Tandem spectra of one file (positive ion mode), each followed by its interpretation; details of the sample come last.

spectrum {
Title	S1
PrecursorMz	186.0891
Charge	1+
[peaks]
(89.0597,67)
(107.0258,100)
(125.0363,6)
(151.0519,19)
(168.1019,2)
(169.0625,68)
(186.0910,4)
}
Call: Composition C10H13NNaO+; not identified further. Another ion of the same compound would help confirm this. Much of the strong signal is not assigned to this ion. Retention time: 72 s.

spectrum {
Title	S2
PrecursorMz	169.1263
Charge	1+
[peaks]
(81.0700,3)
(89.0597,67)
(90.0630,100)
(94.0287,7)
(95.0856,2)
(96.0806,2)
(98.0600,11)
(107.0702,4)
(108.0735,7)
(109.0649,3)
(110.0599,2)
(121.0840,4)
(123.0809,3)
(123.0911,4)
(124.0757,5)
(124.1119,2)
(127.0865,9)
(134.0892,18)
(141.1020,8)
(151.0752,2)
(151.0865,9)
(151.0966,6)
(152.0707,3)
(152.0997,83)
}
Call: Composition C6H18NO4+; not identified further. The selected precursor is its M+1 isotope peak. Retention time: 32 s.

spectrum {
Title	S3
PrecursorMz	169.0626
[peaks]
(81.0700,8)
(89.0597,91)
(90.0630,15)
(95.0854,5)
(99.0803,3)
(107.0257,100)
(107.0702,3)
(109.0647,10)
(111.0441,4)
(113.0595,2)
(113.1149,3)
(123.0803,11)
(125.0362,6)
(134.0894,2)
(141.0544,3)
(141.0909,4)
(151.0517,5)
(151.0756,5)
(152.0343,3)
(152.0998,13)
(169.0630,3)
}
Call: Tentative composition C10H10NaO+. Another ion of the same compound would help confirm this. Much of the strong signal is not assigned to this ion. Retention time: 66 s.

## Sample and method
Sample origin: Homo sapiens
Mass spectrometer: Q Exactive
Preparation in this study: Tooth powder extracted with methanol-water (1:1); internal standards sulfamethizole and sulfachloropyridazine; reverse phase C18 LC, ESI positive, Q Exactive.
Clinical group: no disease reported
Material: tooth powder
Method: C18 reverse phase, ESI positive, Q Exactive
Extract: methanol-water (1:1)
Title: phase2 1000 teeth
Tags: Teeth, Stains
Accession: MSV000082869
